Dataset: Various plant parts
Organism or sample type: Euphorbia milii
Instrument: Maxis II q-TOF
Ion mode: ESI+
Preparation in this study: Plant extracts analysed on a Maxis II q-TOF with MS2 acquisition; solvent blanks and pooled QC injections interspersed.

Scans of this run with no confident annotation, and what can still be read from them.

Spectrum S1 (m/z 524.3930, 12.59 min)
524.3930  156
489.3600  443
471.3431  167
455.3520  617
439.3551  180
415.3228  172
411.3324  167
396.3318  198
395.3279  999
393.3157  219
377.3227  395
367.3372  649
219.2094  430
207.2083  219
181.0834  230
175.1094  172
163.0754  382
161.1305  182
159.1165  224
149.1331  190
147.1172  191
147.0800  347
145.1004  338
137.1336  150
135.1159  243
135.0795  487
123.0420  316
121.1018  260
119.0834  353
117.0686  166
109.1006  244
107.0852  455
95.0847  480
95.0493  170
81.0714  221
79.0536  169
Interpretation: Formula candidates: C30H54NO6+ (96% of fragment height). If C30H54NO6+: fragments: 489.3600 C30H49O5+, 471.3431 C30H47O4+, 415.3228 C27H43O3+, 395.3279 C28H43O+, 367.3372 C27H43+, 219.2094 C16H27+, 207.2083 C15H27+, 175.1094 C12H15O+, 163.0754 C10H11O2+, 159.1165 C12H15+, 147.1172 C11H15+, 147.0800 C10H11O+, 145.1004 C11H13+, 137.1336 C10H17+, 135.1159 C10H15+, 135.0795 C9H11O+, 123.0420 C7H7O2+, 119.0834 C9H11+, 117.0686 C9H9+, 109.1006 C8H13+, 107.0852 C8H11+, 95.0847 C7H11+, 95.0493 C6H7O+, 81.0714 C6H9+, 79.0536 C6H7+.

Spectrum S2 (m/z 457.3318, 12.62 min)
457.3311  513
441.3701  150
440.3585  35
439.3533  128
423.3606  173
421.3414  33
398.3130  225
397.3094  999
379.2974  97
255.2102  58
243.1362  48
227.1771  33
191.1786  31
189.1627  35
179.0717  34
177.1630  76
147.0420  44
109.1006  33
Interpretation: Mass differences fit C2H4O2 to 397.3094. Formula candidates: C29H45O4+ (73% of fragment height).

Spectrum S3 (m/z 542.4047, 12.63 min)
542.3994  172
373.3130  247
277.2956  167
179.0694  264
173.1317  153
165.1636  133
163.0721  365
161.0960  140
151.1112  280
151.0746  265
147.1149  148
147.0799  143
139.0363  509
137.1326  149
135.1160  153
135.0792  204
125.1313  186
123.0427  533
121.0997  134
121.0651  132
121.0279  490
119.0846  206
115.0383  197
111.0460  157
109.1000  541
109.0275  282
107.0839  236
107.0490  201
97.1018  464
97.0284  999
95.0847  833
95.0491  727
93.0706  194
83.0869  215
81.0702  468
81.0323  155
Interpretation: Fragments with one fitting formula: 125.1313 C9H17+, 97.1018 C7H13+, 93.0706 C7H9+, 83.0869 C6H11+, 81.0702 C6H9+.

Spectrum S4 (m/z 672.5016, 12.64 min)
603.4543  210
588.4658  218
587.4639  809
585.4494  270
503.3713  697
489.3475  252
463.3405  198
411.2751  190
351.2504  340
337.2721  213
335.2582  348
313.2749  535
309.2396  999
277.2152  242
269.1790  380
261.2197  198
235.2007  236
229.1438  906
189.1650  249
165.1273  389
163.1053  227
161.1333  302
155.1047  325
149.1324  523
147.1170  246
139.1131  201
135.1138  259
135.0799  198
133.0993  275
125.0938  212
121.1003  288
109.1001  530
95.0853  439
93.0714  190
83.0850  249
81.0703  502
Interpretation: Fragments with one fitting formula: 139.1131 C9H15O+, 93.0714 C7H9+, 83.0850 C6H11+, 81.0703 C6H9+.

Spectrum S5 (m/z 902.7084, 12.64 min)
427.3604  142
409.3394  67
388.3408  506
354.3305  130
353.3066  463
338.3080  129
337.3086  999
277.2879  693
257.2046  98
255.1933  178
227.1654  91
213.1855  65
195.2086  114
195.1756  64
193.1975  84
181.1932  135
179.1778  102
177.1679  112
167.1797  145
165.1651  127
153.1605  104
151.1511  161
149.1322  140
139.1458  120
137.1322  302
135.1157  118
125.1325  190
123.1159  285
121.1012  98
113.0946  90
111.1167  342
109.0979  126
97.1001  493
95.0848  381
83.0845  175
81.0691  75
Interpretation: Fragments with one fitting formula: 167.1797 C12H23+, 165.1651 C12H21+, 125.1325 C9H17+, 111.1167 C8H15+, 97.1001 C7H13+, 83.0845 C6H11+.

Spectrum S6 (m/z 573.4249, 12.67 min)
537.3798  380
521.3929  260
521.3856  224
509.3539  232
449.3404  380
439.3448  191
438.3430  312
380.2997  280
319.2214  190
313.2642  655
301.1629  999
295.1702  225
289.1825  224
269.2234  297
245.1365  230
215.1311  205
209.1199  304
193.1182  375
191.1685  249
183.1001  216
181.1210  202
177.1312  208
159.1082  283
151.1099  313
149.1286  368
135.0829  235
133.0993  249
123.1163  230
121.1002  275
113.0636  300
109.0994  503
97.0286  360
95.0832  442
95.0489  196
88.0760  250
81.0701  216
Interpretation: Best ion formula, uncertain: C34H57N2O5+. This ion alone may not settle the call.
Assigned peaks: 81.0701: C6H9+; 88.0760: C4H10NO+; 95.0489: C6H7O+; 97.0286: C5H5O2+; 109.0994: C8H13+; 123.1163: C9H15+; 151.1099: C10H15O+; 181.1210: C11H17O2+; 183.1001: C10H15O3+; 193.1182: C7H17N2O4+; 245.1365: C12H21O5+; 295.1702: C20H23O2+; 313.2642: C21H33N2+; 319.2214: C15H31N2O5+; 521.3929: C30H53N2O5+ (C4H4 lost)

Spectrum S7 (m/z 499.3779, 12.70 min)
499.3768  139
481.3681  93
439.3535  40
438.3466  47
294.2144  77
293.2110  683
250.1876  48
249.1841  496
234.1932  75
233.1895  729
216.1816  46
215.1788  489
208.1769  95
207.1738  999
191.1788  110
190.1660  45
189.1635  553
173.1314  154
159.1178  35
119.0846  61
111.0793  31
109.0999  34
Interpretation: Best ion formula, uncertain: C32H51O4+.
Assigned peaks: 119.0846: C9H11+; 173.1314: C13H17+; 189.1635: C14H21+; 191.1788: C14H23+; 207.1738: C14H23O+; 215.1788: C16H23+; 233.1895: C16H25O+; 249.1841: C16H25O2+; 293.2110: C18H29O3+; 481.3681: C32H49O3+ (H2O lost); 499.3768: C32H51O4+ (precursor)

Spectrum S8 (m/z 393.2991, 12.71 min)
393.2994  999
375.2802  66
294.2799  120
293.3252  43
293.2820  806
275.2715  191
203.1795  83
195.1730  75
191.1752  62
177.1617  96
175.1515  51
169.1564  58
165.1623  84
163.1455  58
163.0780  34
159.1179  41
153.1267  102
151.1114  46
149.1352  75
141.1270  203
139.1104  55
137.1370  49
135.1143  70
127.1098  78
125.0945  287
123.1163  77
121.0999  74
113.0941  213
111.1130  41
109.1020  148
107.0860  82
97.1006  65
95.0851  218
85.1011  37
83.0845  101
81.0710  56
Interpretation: Formula candidates: C24H41O4+ (88% of fragment height). If C24H41O4+: fragments: 293.2820 C20H37O+, 275.2715 C20H35+, 203.1795 C15H23+, 195.1730 C13H23O+, 177.1617 C13H21+, 169.1564 C11H21O+, 165.1623 C12H21+, 159.1179 C12H15+, 153.1267 C10H17O+, 151.1114 C10H15O+, 141.1270 C9H17O+, 139.1104 C9H15O+, 127.1098 C8H15O+, 125.0945 C8H13O+, 123.1163 C9H15+, 113.0941 C7H13O+, 109.1020 C8H13+, 107.0860 C8H11+, 97.1006 C7H13+, 95.0851 C7H11+, 85.1011 C6H13+, 83.0845 C6H11+, 81.0710 C6H9+.
